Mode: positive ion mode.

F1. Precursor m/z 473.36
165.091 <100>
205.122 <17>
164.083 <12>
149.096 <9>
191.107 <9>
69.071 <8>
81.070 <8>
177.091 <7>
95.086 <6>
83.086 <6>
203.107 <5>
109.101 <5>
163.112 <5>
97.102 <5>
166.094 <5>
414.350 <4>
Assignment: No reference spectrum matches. Formula: undetermined. Small ions: 149.096 C10H13O+, 109.101 C8H13+, 95.086 C7H11+, 83.086 C6H11+, 81.070 C6H9+, 69.071 C5H9+. It comes off at 8.5 min.

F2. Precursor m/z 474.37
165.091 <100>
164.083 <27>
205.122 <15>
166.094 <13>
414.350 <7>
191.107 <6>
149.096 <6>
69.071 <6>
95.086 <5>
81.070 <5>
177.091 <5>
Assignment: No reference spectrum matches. Formula: undetermined. Small ions: 149.096 C10H13O+, 95.086 C7H11+, 81.070 C6H9+, 69.071 C5H9+. It comes off at 8.5 min.

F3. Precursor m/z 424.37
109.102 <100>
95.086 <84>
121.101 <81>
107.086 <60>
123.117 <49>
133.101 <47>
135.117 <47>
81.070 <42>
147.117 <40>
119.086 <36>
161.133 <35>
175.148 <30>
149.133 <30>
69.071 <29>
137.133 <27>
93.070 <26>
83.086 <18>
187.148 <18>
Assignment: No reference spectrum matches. Formula: undetermined. Small ions: 161.133 C12H17+, 149.133 C11H17+, 147.117 C11H15+, 137.133 C10H17+, 123.117 C9H15+, 119.086 C9H11+, 109.102 C8H13+, 107.086 C8H11+, 95.086 C7H11+, 93.070 C7H9+, 83.086 C6H11+, 81.070 C6H9+, 69.071 C5H9+. It comes off at 8.5 min.

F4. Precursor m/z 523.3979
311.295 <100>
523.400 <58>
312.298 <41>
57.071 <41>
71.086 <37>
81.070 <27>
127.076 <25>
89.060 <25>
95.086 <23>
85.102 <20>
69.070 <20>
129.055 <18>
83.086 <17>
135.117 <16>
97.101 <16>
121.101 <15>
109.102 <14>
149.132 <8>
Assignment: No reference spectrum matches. Formula: undetermined. Small ions: 149.132 C11H17+, 129.055 C6H9O3+, 127.076 C7H11O2+, 109.102 C8H13+, 97.101 C7H13+, 95.086 C7H11+, 89.060 C4H9O2+, 85.102 C6H13+, 83.086 C6H11+, 81.070 C6H9+, 71.086 C5H11+, 69.070 C5H9+. Possible markers: 89.060 (polyethylene glycol unit). It comes off at 8.5 min.

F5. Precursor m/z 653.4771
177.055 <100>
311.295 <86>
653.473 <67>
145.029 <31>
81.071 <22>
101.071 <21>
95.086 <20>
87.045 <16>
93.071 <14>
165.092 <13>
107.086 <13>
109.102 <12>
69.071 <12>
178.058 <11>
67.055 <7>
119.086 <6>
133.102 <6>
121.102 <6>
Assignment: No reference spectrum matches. Formula: undetermined. Small ions: 165.092 C10H13O2+, 119.086 C9H11+, 109.102 C8H13+, 107.086 C8H11+, 101.071 C4H9N2O+, 95.086 C7H11+, 93.071 C7H9+, 87.045 C4H7O2+, 81.071 C6H9+, 67.055 C5H7+. It comes off at 8.5 min.

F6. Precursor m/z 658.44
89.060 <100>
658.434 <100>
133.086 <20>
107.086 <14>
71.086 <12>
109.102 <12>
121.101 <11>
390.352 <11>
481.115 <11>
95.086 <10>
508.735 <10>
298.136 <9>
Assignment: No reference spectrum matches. Formula: undetermined. Small ions: 109.102 C8H13+, 107.086 C8H11+, 95.086 C7H11+, 89.060 C4H9O2+, 71.086 C5H11+. Possible markers: 89.060 (polyethylene glycol unit). It comes off at 8.5 min.

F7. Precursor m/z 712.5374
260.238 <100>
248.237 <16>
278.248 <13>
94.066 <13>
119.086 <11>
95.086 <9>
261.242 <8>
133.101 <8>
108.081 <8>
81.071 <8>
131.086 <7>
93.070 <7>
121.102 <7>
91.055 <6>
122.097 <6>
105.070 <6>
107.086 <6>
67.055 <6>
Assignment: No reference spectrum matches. Formula: undetermined. Small ions: 131.086 C10H11+, 122.097 C8H12N+, 119.086 C9H11+, 108.081 C7H10N+, 107.086 C8H11+, 105.070 C8H9+, 95.086 C7H11+, 94.066 C6H8N+, 93.070 C7H9+, 91.055 C7H7+, 81.071 C6H9+. It comes off at 8.5 min.

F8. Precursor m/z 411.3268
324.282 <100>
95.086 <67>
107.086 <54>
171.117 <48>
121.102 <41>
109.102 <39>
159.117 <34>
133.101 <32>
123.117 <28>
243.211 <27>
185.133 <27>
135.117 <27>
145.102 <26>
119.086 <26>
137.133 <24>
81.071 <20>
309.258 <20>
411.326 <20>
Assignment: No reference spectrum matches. Formula: undetermined. Small ions: 171.117 C13H15+, 159.117 C12H15+, 145.102 C11H13+, 137.133 C10H17+, 123.117 C9H15+, 119.086 C9H11+, 109.102 C8H13+, 107.086 C8H11+, 95.086 C7H11+, 81.071 C6H9+. It comes off at 8.5 min.

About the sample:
Organism: Euphorbiaceae
MS platform: Q-Exactive Plus
Preparation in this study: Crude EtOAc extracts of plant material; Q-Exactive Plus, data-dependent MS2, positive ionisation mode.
Extract: ethyl acetate
Method: Q-Exactive Plus, ddMS2, positive mode
Material: plant crude extract
Setting: New Caledonia
Dataset: New Caledonian Euphorbiaceae part1
